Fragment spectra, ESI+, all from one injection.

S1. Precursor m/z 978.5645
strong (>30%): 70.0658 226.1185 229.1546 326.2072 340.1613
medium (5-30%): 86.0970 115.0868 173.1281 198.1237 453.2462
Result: Ion formula probably C45H76N11O13+. tR 5.6 min.
Assigned peaks: 326.2072 C16H28N3O4+; 229.1546 C11H21N2O3+; 226.1185 C10H16N3O3+; 198.1237 C9H16N3O2+; 173.1281 C8H17N2O2+; 115.0868 C5H11N2O+; 86.0970 C5H12N+; 70.0658 C4H8N+

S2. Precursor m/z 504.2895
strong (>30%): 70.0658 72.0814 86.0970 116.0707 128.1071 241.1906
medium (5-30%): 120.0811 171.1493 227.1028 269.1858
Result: C23H42N3O9+; most likely C23H41N3O9 as [M+H]+. No structure assigned. tR 5.9 min.
Assigned peaks: 269.1858 C14H25N2O3+; 241.1906 C13H25N2O2+; 227.1028 C10H15N2O4+; 171.1493 C9H19N2O+; 128.1071 C7H14NO+; 120.0811 C8H10N+; 116.0707 C5H10NO2+; 86.0970 C5H12N+; 72.0814 C4H10N+; 70.0658 C4H8N+

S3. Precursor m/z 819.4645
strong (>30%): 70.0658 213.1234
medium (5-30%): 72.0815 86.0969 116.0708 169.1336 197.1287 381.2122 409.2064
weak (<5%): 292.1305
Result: By mass alone: 169.1336 C9H17N2O+, 116.0708 C5H10NO2+, 86.0969 C5H12N+, 72.0815 C4H10N+, 70.0658 C4H8N+. No confident formula. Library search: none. tR 5.7 min.

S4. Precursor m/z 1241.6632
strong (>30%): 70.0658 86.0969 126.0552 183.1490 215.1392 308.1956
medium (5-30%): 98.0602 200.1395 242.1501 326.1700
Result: By mass alone: 126.0552 C6H8NO2+, 98.0602 C5H8NO+, 86.0969 C5H12N+, 70.0658 C4H8N+. No confident formula. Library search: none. tR 5.8 min.

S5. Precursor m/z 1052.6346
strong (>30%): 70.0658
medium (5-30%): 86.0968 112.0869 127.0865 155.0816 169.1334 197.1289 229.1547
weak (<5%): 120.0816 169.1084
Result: By mass alone: 155.0816 C7H11N2O2+, 127.0865 C6H11N2O+, 112.0869 C5H10N3+, 86.0968 C5H12N+, 70.0658 C4H8N+. No confident formula. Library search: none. tR 5.7 min.

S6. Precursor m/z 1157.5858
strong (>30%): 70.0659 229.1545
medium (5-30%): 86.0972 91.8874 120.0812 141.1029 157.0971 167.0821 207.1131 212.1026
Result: Ion formula probably C53H81N12O17+. tR 6.0 min.
Assigned peaks: 229.1545 C11H21N2O3+; 212.1026 C9H14N3O3+; 207.1131 C11H15N2O2+; 167.0821 C8H11N2O2+; 157.0971 C7H13N2O2+; 141.1029 C7H13N2O+; 120.0812 C8H10N+; 86.0972 C5H12N+; 70.0659 C4H8N+

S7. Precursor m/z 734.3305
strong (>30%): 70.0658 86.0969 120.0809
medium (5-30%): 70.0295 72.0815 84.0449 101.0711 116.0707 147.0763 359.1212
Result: Ion formula probably C33H48N7O12+. tR 5.7 min.
Assigned peaks: 147.0763 C5H11N2O3+; 120.0809 C8H10N+; 116.0707 C5H10NO2+; 101.0711 C4H9N2O+; 86.0969 C5H12N+; 84.0449 C4H6NO+; 72.0815 C4H10N+; 70.0658 C4H8N+; 70.0295 C3H4NO+

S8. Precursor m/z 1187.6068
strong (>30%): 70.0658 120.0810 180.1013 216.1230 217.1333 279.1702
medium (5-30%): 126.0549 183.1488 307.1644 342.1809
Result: By mass alone: 126.0549 C6H8NO2+, 120.0810 C8H10N+, 70.0658 C4H8N+. No confident formula. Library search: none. tR 5.9 min.

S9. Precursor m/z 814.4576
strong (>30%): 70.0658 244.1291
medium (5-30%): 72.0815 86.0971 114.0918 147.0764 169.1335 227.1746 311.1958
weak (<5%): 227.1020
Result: Ion formula probably C37H64N7O13+. tR 5.8 min.
Assigned peaks: 311.1958 C16H27N2O4+; 244.1291 C10H18N3O4+; 227.1020 C10H15N2O4+; 169.1335 C9H17N2O+; 147.0764 C5H11N2O3+; 114.0918 C6H12NO+; 86.0971 C5H12N+; 72.0815 C4H10N+; 70.0658 C4H8N+

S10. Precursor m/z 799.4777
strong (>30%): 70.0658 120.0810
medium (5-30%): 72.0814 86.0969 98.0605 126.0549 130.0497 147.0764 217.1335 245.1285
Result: By mass alone: 147.0764 C5H11N2O3+, 130.0497 C5H8NO3+, 126.0549 C6H8NO2+, 120.0810 C8H10N+, 98.0605 C5H8NO+, 86.0969 C5H12N+, 72.0814 C4H10N+, 70.0658 C4H8N+. No confident formula. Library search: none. tR 5.8 min.

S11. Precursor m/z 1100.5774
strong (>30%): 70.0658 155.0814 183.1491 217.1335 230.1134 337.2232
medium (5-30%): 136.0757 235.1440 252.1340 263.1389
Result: [M+H]+ of C55H77N11O13; a weak lead is CCC(C)C(NC(=O)C1CCCN1C(=O)CNC(=O)C1CCCN1C(=O)C(Cc1ccccc1)NC(=O)C1CCCN1C(=O)C(Cc1ccc(O)cc1)NC(=O)C(N)C(C)C)C(=O)N1CCCC1C(=O)NC(CC(N)=O)C(=O)O or something close to it. Class: Carboxylic acids and derivatives. tR 6.0 min.
Chance of each structure for C55H77N11O13 [M+H]+: 56% CCC(C)C(NC(=O)C1CCCN1C(=O)CNC(=O)C1CCCN1C(=O)C(Cc1ccccc1)NC(=O)C1CCCN1C(=O)C(Cc1ccc(O)cc1)NC(=O)C(N)C(C)C)C(=O)N1CCCC1C(=O)NC(CC(N)=O)C(=O)O; 44% something else
Assigned peaks: 263.1389 C14H19N2O3+; 252.1340 C12H18N3O3+; 235.1440 C13H19N2O2+; 230.1134 C9H16N3O4+; 217.1335 C13H17N2O+; 183.1491 C10H19N2O+; 155.0814 C7H11N2O2+; 136.0757 C8H10NO+; 70.0658 C4H8N+

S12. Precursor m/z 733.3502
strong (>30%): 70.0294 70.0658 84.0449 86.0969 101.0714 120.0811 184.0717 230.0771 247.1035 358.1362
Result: By mass alone: 120.0811 C8H10N+, 101.0714 C4H9N2O+, 86.0969 C5H12N+, 84.0449 C4H6NO+, 70.0658 C4H8N+, 70.0294 C3H4NO+. No confident formula. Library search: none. tR 5.6 min.

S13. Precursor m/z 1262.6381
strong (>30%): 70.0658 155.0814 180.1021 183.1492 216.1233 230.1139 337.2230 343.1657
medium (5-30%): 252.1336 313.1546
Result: By mass alone: 155.0814 C7H11N2O2+, 70.0658 C4H8N+. No confident formula. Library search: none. tR 5.9 min.

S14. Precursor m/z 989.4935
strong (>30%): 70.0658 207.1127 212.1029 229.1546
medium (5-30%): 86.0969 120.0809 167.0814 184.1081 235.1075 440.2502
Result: Ion formula probably C45H69N10O15+. tR 5.7 min.
Assigned peaks: 235.1075 C12H15N2O3+; 229.1546 C11H21N2O3+; 212.1029 C9H14N3O3+; 207.1127 C11H15N2O2+; 184.1081 C8H14N3O2+; 167.0814 C8H11N2O2+; 120.0809 C8H10N+; 86.0969 C5H12N+; 70.0658 C4H8N+

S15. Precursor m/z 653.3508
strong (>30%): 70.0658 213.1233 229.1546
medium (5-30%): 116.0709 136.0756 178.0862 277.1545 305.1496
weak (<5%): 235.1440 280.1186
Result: By mass alone: 136.0756 C8H10NO+, 116.0709 C5H10NO2+, 70.0658 C4H8N+. No confident formula. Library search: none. tR 5.8 min.

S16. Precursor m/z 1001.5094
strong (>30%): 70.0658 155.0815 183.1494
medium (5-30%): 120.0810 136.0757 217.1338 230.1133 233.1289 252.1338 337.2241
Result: [M+H]+ of C50H68N10O12; a weak lead is CCC(C)C(NC(=O)C1CCCN1C(=O)CNC(=O)C1CCCN1C(=O)C(Cc1ccccc1)NC(=O)C1CCCN1C(=O)C(N)Cc1ccc(O)cc1)C(=O)N1CCCC1C(=O)NC(CC(N)=O)C(=O)O or something close to it. tR 5.8 min.
Chance of each structure for C50H68N10O12 [M+H]+: 41% CCC(C)C(NC(=O)C1CCCN1C(=O)CNC(=O)C1CCCN1C(=O)C(Cc1ccccc1)NC(=O)C1CCCN1C(=O)C(N)Cc1ccc(O)cc1)C(=O)N1CCCC1C(=O)NC(CC(N)=O)C(=O)O; 59% something else
Assigned peaks: 337.2241 C17H29N4O3+; 252.1338 C12H18N3O3+; 233.1289 C13H17N2O2+; 230.1133 C9H16N3O4+; 217.1338 C13H17N2O+; 183.1494 C10H19N2O+; 155.0815 C7H11N2O2+; 136.0757 C8H10NO+; 120.0810 C8H10N+; 70.0658 C4H8N+

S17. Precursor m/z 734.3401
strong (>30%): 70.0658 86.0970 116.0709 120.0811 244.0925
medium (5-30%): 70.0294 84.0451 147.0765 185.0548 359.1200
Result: By mass alone: 147.0765 C5H11N2O3+, 120.0811 C8H10N+, 116.0709 C5H10NO2+, 86.0970 C5H12N+, 84.0451 C4H6NO+, 70.0658 C4H8N+, 70.0294 C3H4NO+. Ranked ion formulas (unconfirmed): C39H52N5O5S2+ (97% of fragment height). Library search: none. tR 5.6 min.

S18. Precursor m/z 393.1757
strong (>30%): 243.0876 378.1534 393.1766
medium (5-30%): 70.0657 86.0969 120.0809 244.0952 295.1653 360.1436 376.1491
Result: [M+H]+ of C18H24N4O6, probably Cc1cc2c(cc1C)N(CC(O)C(O)C(O)CO)c1[nH]c(=O)[nH]c(=O)c1N2C. tR 5.6 min.
Chance of each structure for C18H24N4O6 [M+H]+: 71% Cc1cc2c(cc1C)N(CC(O)C(O)C(O)CO)c1[nH]c(=O)[nH]c(=O)c1N2C; 29% something else
Assigned peaks: 393.1766 C18H25N4O6+ precursor; 378.1534 C17H22N4O6+•; 376.1491 C18H22N3O6+ (loss of NH3); 360.1436 C17H20N4O5+•; 295.1653 C15H23N2O4+ (loss of C3H2N2O2); 243.0876 C12H11N4O2+ (loss of C6H14O4); 120.0809 C8H10N+; 86.0969 C5H12N+; 70.0657 C4H8N+

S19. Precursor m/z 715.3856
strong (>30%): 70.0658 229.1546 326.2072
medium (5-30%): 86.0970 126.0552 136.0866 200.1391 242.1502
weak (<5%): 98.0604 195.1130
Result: By mass alone: 136.0866 C7H10N3+, 126.0552 C6H8NO2+, 86.0970 C5H12N+, 70.0658 C4H8N+. No confident formula. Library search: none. tR 5.6 min.

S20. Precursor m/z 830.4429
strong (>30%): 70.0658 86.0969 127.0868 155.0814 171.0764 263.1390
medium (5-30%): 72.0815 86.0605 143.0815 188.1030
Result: C39H60N9O11+; most likely C39H59N9O11 as [M+H]+. No structure assigned. tR 5.7 min.
Assigned peaks: 263.1390 C14H19N2O3+; 188.1030 C7H14N3O3+; 171.0764 C7H11N2O3+; 155.0814 C7H11N2O2+; 143.0815 C6H11N2O2+; 127.0868 C6H11N2O+; 86.0969 C5H12N+; 86.0605 C4H8NO+; 72.0815 C4H10N+; 70.0658 C4H8N+

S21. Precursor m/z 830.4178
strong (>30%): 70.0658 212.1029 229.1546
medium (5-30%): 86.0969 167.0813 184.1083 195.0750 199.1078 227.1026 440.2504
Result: By mass alone: 86.0969 C5H12N+, 70.0658 C4H8N+. No confident formula. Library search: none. tR 5.6 min.

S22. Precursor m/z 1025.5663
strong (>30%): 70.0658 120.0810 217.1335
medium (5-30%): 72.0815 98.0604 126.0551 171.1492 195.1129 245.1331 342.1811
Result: Ion formula probably C50H77N10O13+. tR 5.9 min.
Assigned peaks: 342.1811 C19H24N3O3+; 245.1331 C19H17+; 217.1335 C13H17N2O+; 195.1129 C10H15N2O2+; 171.1492 C9H19N2O+; 126.0551 C6H8NO2+; 120.0810 C8H10N+; 98.0604 C5H8NO+; 72.0815 C4H10N+; 70.0658 C4H8N+

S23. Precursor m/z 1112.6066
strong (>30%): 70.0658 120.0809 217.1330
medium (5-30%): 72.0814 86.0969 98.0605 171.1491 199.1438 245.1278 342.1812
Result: By mass alone: 171.1491 C9H19N2O+, 120.0809 C8H10N+, 98.0605 C5H8NO+, 86.0969 C5H12N+, 72.0814 C4H10N+, 70.0658 C4H8N+. No confident formula. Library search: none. tR 5.8 min.

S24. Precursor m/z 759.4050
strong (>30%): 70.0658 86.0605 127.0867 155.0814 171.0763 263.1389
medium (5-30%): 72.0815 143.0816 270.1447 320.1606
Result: By mass alone: 171.0763 C7H11N2O3+, 155.0814 C7H11N2O2+, 143.0816 C6H11N2O2+, 127.0867 C6H11N2O+, 86.0605 C4H8NO+, 72.0815 C4H10N+, 70.0658 C4H8N+. No confident formula. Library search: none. tR 5.6 min.

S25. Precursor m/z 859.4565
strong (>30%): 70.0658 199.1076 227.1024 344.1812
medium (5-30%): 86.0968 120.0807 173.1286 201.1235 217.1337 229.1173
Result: C41H63N8O12+; most likely C41H62N8O12 as [M+H]+. No structure assigned. tR 5.6 min.
Assigned peaks: 344.1812 C15H26N3O6+; 229.1173 C8H15N5O3+•; 227.1024 C10H15N2O4+; 217.1337 C13H17N2O+; 201.1235 C9H17N2O3+; 199.1076 C9H15N2O3+; 173.1286 C8H17N2O2+; 120.0807 C8H10N+; 86.0968 C5H12N+; 70.0658 C4H8N+

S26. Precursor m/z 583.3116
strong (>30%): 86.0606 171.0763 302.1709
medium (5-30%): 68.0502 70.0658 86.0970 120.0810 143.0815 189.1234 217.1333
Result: Ion formula probably C26H43N6O9+. tR 5.9 min.
Assigned peaks: 302.1709 C13H24N3O5+; 217.1333 C13H17N2O+; 189.1234 C8H17N2O3+; 171.0763 C7H11N2O3+; 143.0815 C6H11N2O2+; 120.0810 C8H10N+; 86.0970 C5H12N+; 86.0606 C4H8NO+; 70.0658 C4H8N+; 68.0502 C4H6N+

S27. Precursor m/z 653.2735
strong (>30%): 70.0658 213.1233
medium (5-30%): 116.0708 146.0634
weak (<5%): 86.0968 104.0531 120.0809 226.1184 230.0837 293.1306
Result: By mass alone: 116.0708 C5H10NO2+, 70.0658 C4H8N+. Ranked ion formulas (unconfirmed): C31H45N2O11S+ (96% of fragment height). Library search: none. tR 5.6 min.

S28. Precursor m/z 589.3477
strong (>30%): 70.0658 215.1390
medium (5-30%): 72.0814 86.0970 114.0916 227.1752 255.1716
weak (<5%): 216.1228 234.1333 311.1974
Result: Ion formula probably C27H49N4O10+. tR 6.0 min.
Assigned peaks: 311.1974 C16H27N2O4+; 234.1333 C10H20NO5+; 227.1752 C12H23N2O2+; 216.1228 C10H18NO4+; 215.1390 C10H19N2O3+; 114.0916 C6H12NO+; 86.0970 C5H12N+; 72.0814 C4H10N+; 70.0658 C4H8N+

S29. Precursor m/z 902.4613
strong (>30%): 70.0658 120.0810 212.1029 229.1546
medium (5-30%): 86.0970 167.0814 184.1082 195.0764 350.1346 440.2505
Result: [M+H]+ of C42H63N9O13; a weak lead is CCC(C)C(NC(=O)C1CCCN1C(=O)C(CC(N)=O)NC(=O)C1CCCN1C(=O)C(NC(=O)C(CC(=O)O)NC(=O)C(CO)NC(=O)C(N)Cc1ccccc1)C(C)CC)C(=O)O or something close to it. tR 5.5 min.
Chance of each structure for C42H63N9O13 [M+H]+: 28% CCC(C)C(NC(=O)C1CCCN1C(=O)C(CC(N)=O)NC(=O)C1CCCN1C(=O)C(NC(=O)C(CC(=O)O)NC(=O)C(CO)NC(=O)C(N)Cc1ccccc1)C(C)CC)C(=O)O; 3% CCC(C)C(NC(=O)C(CC(=O)O)NC(=O)C(CO)NC(=O)C(N)Cc1ccccc1)C(=O)N1CCCC1C(=O)NC(CC(N)=O)C(=O)N1CCCC1C(=O)NC(CC(C)C)C(=O)O (in silico); 69% something else
Assigned peaks: 350.1346 C16H20N3O6+; 229.1546 C11H21N2O3+; 212.1029 C9H14N3O3+; 195.0764 C9H11N2O3+; 184.1082 C8H14N3O2+; 167.0814 C8H11N2O2+; 120.0810 C8H10N+; 86.0970 C5H12N+; 70.0658 C4H8N+

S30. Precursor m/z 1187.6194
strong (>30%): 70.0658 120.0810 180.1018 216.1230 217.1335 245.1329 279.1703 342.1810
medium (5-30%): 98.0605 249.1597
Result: By mass alone: 120.0810 C8H10N+, 98.0605 C5H8NO+, 70.0658 C4H8N+. No confident formula. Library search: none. tR 5.8 min.

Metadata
Listed for the study as a whole: Bacteroides thetaiotaomicron VPI-5482, Bacteroides vulgatus ATCC 8482, Akkermansia muciniphila ATCC BAA-835
Mass spectrometer: Q Exactive
Sample: method: C18 reverse phase, positive ESI, Q Exactive
Project: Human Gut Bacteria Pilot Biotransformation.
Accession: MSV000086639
